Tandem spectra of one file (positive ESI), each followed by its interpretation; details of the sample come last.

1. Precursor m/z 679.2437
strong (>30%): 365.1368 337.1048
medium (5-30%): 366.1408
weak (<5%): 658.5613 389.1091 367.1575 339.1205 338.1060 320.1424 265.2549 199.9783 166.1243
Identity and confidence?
Formula candidates: C29H43O18+ 0.41. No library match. It comes off at 7.4 min.

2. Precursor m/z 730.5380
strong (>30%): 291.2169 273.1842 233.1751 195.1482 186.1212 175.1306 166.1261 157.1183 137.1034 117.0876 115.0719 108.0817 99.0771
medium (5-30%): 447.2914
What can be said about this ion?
Best ion formula, uncertain: C40H77NO8P+. A better scan would help confirm this. It comes off at 6.1 min.

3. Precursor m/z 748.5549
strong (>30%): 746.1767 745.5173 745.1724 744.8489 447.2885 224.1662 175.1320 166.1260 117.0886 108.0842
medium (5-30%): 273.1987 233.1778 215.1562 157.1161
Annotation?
Best ion formula, uncertain: C40H78NO11+. The call may need more than this one scan. Much of the strong signal is not assigned to this ion. It comes off at 6.6 min.

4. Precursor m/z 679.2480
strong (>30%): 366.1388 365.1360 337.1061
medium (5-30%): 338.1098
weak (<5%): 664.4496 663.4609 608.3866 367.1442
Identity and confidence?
Formula candidates: C29H43O18+ 0.10. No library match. It comes off at 6.4 min.

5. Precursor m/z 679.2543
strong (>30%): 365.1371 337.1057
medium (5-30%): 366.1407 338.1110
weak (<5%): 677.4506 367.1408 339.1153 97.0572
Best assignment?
Formula candidates: C33H43O15+ 0.17; C40H39O10+ 0.12; C31H44NaO15+ 0.08. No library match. It comes off at 6.9 min.

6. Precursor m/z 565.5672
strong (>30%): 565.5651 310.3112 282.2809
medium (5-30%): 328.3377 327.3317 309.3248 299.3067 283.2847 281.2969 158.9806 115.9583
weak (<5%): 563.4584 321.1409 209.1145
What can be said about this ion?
[M+H]+ of C36H72N2O2; probably N-[2-(hexadecanoylamino)ethyl]octadecanamide, CCCCCCCCCCCCCCCCCC(=O)NCCNC(=O)CCCCCCCCCCCCCCC or a near isomer. A better scan would help confirm this. (p = 0.74). It comes off at 7.3 min.
Fragment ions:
- m/z 565.5651 precursor
- m/z 310.3112 C20H40NO+
- m/z 309.3248 C20H41N2+
- m/z 299.3067 C18H39N2O+
- m/z 282.2809 C18H36NO+
- m/z 281.2969 C18H37N2+
Candidates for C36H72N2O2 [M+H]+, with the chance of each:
- N-[2-(hexadecanoylamino)ethyl]octadecanamide, CCCCCCCCCCCCCCCCCC(=O)NCCNC(=O)CCCCCCCCCCCCCCC, p=0.74
- not listed, p=0.26

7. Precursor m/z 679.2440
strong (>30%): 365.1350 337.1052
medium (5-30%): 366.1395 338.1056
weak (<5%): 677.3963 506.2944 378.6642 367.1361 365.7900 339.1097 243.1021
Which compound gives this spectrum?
No formula scored well. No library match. It comes off at 7.2 min.

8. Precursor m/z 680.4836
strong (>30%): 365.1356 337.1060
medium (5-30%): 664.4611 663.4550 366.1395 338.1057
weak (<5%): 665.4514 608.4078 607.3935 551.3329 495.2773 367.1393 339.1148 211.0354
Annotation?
Best ion formula, uncertain: C42H67NO4P+. A better scan would help confirm this. It comes off at 6.4 min.

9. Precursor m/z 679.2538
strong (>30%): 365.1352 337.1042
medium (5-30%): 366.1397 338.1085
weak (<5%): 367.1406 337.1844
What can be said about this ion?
Formula candidates: C40H39O10+ 0.17. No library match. It comes off at 6.7 min.

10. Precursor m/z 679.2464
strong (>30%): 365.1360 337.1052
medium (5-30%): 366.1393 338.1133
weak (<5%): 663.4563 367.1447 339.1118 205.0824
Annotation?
Formula candidates: C29H43O18+ 0.24. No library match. It comes off at 6.8 min.

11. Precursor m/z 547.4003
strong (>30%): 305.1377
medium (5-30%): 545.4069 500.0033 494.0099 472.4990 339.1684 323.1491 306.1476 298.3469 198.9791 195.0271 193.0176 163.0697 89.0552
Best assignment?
[M+H]+ of C33H54O6; a weak lead is Tris(2-ethylhexyl)trimellitate, CCCCC(CC)COC(=O)c1ccc(C(=O)OCC(CC)CCCC)c(C(=O)OCC(CC)CCCC)c1 or something close to it. Class: Benzene and substituted derivatives. (p = 0.57). It comes off at 7.2 min.
Fragment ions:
- m/z 323.1491 C17H23O6+
- m/z 305.1377 C17H21O5+
- m/z 195.0271 C9H7O5+
Candidates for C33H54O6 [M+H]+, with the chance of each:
- Tris(2-ethylhexyl)trimellitate, CCCCC(CC)COC(=O)c1ccc(C(=O)OCC(CC)CCCC)c(C(=O)OCC(CC)CCCC)c1, p=0.32
- trioctyl benzene-1,2,4-tricarboxylate, CCCCCCCCOC(=O)c1ccc(C(=O)OCCCCCCCC)c(C(=O)OCCCCCCCC)c1, p=0.28
- not listed, p=0.40

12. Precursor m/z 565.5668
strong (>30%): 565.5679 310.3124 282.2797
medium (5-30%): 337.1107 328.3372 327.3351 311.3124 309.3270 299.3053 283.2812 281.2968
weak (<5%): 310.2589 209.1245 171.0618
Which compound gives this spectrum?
[M+H]+ of C36H72N2O2; probably N-[2-(hexadecanoylamino)ethyl]octadecanamide, CCCCCCCCCCCCCCCCCC(=O)NCCNC(=O)CCCCCCCCCCCCCCC or a near isomer. (p = 0.72). It comes off at 7.4 min.
Fragment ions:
- m/z 565.5679 precursor
- m/z 327.3351 C20H43N2O+
- m/z 310.3124 C20H40NO+
- m/z 309.3270 C20H41N2+
- m/z 299.3053 C18H39N2O+
- m/z 282.2797 C18H36NO+
- m/z 281.2968 C18H37N2+
Candidates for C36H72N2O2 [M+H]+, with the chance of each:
- N-[2-(hexadecanoylamino)ethyl]octadecanamide, CCCCCCCCCCCCCCCCCC(=O)NCCNC(=O)CCCCCCCCCCCCCCC, p=0.72
- not listed, p=0.28

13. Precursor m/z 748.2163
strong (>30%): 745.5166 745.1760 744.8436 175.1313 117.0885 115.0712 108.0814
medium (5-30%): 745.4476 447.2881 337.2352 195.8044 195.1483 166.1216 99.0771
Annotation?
Fragments with one fitting formula: 108.0814 C7H10N+. No formula scored well. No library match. It comes off at 6.6 min.

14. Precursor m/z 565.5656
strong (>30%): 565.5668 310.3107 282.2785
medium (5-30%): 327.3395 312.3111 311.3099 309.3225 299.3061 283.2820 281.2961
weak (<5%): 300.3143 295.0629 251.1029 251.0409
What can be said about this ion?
[M+H]+ of C36H72N2O2; probably N-[2-(hexadecanoylamino)ethyl]octadecanamide, CCCCCCCCCCCCCCCCCC(=O)NCCNC(=O)CCCCCCCCCCCCCCC or a near isomer. (p = 0.72). It comes off at 7.3 min.
Fragment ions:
- m/z 565.5668 precursor
- m/z 310.3107 C20H40NO+
- m/z 309.3225 C20H41N2+
- m/z 299.3061 C18H39N2O+
- m/z 282.2785 C18H36NO+
- m/z 281.2961 C18H37N2+
Candidates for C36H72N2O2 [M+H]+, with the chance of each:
- N-[2-(hexadecanoylamino)ethyl]octadecanamide, CCCCCCCCCCCCCCCCCC(=O)NCCNC(=O)CCCCCCCCCCCCCCC, p=0.72
- not listed, p=0.28

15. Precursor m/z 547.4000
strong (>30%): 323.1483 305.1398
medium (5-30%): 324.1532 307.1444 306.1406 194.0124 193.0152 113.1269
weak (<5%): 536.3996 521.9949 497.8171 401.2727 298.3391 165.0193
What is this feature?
Ion C33H55O6+, likely [M+H]+ of C33H54O6; structure open. A better scan would help confirm this. (p = 0.89). It comes off at 7.2 min.
Fragment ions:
- m/z 323.1483 C17H23O6+
- m/z 305.1398 C17H21O5+
- m/z 165.0193 C8H5O4+
Candidates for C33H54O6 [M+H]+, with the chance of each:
- Tris(2-ethylhexyl)trimellitate, CCCCC(CC)COC(=O)c1ccc(C(=O)OCC(CC)CCCC)c(C(=O)OCC(CC)CCCC)c1, p=0.28
- trioctyl benzene-1,2,4-tricarboxylate, CCCCCCCCOC(=O)c1ccc(C(=O)OCCCCCCCC)c(C(=O)OCCCCCCCC)c1, p=0.16
- trioctan-2-yl benzene-1,2,4-tricarboxylate, CCCCCCC(C)OC(=O)c1ccc(C(=O)OC(C)CCCCCC)c(C(=O)OC(C)CCCCCC)c1, p=0.03
- not listed, p=0.53

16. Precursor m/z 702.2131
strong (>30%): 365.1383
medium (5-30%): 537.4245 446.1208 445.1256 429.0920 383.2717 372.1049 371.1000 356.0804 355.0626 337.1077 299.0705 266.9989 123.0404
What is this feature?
Likely siloxane background ion. A better scan would help confirm this. (p = 0.93). It comes off at 6.1 min.

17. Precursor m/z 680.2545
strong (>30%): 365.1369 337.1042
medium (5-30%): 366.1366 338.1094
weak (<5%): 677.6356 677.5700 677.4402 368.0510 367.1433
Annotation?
Formula candidates: C32H42NO15+ 0.23. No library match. It comes off at 6.2 min.

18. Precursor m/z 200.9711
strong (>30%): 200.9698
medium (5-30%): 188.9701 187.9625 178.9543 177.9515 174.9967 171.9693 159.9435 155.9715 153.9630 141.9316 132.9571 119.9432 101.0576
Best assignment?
Likely inorganic or metal-containing ion. A better scan would help confirm this. (p = 0.78). It comes off at 7.4 min.

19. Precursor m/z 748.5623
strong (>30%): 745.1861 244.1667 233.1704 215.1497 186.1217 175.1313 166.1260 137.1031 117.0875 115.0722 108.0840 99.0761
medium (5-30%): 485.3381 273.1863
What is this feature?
Best ion formula, uncertain: C42H79NNaO8+. This ion alone may not settle the call. Much of the strong signal is not assigned to this ion. It comes off at 6.7 min.

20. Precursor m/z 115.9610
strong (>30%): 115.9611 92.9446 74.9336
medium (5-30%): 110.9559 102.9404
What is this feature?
Likely inorganic or metal-containing ion. (p = 0.80). It comes off at 7.4 min.

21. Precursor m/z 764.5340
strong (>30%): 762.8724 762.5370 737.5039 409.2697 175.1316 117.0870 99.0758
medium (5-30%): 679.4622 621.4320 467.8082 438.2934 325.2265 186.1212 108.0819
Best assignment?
Fragments with one fitting formula: 108.0819 C7H10N+. No formula scored well. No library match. It comes off at 6.9 min.

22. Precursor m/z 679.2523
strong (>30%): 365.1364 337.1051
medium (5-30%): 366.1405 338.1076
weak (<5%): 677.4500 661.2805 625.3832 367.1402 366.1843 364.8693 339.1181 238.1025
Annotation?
Formula candidates: C40H39O10+ 0.17. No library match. It comes off at 7.0 min.

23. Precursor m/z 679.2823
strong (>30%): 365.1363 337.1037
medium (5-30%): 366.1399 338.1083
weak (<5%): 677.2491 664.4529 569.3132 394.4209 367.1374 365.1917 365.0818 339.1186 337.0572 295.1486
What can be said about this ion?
Formula candidates: C30H47O17+ 0.25. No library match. It comes off at 7.0 min.

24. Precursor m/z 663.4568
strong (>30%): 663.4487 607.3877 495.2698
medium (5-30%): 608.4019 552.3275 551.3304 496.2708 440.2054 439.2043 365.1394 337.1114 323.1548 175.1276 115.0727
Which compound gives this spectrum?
Ion C42H64O4P+, likely [M+H]+ of C42H63O4P; structure open. Class: Organic phosphoric acids and derivatives. (p = 0.82). It comes off at 6.3 min.
Fragment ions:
- m/z 663.4487 precursor
- m/z 607.3877 C38H56O4P+ (loss of C4H8)
- m/z 551.3304 C34H48O4P+ (loss of C8H16)
- m/z 439.2043 C26H32O4P+
Candidates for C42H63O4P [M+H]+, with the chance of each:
- Tris(2,4-di-tert-butylphenyl)phosphate, CC(C)(C)c1ccc(OP(=O)(Oc2ccc(C(C)(C)C)cc2C(C)(C)C)Oc2ccc(C(C)(C)C)cc2C(C)(C)C)c(C(C)(C)C)c1, p=0.32
- tris(2,6-ditert-butylphenyl) phosphate, CC(C)(C)c1cccc(C(C)(C)C)c1OP(=O)(Oc1c(C(C)(C)C)cccc1C(C)(C)C)Oc1c(C(C)(C)C)cccc1C(C)(C)C, p=0.04
- CC(C)(C)c1cc(OP(=O)(Oc2ccc(C(C)(C)C)cc2C(C)(C)C)Oc2ccc(C(C)(C)C)cc2C(C)(C)C)cc(C(C)(C)C)c1, p=0.03
- not listed, p=0.61

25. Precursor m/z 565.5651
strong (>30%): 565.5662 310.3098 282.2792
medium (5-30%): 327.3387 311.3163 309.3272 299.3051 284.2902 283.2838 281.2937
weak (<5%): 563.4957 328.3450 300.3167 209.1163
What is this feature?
[M+H]+ of C36H72N2O2; probably N-[2-(hexadecanoylamino)ethyl]octadecanamide, CCCCCCCCCCCCCCCCCC(=O)NCCNC(=O)CCCCCCCCCCCCCCC or a near isomer. (p = 0.72). It comes off at 7.4 min.
Fragment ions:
- m/z 565.5662 precursor
- m/z 327.3387 C20H43N2O+
- m/z 310.3098 C20H40NO+
- m/z 309.3272 C20H41N2+
- m/z 299.3051 C18H39N2O+
- m/z 282.2792 C18H36NO+
- m/z 281.2937 C18H37N2+
Candidates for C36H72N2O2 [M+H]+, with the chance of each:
- N-[2-(hexadecanoylamino)ethyl]octadecanamide, CCCCCCCCCCCCCCCCCC(=O)NCCNC(=O)CCCCCCCCCCCCCCC, p=0.72
- not listed, p=0.28

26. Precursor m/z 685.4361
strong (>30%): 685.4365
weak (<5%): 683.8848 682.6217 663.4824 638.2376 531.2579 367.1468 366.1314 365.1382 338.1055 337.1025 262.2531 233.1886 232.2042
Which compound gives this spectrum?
Ion formula C42H63NaO4P+; adduct and structure open. This ion alone may not settle the call. It comes off at 6.3 min.

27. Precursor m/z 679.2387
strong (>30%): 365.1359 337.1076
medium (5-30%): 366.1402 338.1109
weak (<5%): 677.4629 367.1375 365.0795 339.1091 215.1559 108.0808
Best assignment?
Formula candidates: C36H39O13+ 0.30. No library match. It comes off at 6.9 min.

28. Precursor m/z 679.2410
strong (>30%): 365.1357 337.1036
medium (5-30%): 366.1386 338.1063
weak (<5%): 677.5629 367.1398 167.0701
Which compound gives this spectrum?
Formula candidates: C29H43O18+ 0.24; C36H39O13+ 0.12. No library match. It comes off at 6.1 min.

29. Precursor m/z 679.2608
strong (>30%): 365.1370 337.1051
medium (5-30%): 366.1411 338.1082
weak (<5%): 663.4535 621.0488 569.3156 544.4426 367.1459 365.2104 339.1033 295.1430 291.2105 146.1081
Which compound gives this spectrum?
Formula candidates: C33H43O15+ 0.42. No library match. It comes off at 7.0 min.

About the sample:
MS platform: maXis
Run type: blank
Project: DrugMetabolism
MassIVE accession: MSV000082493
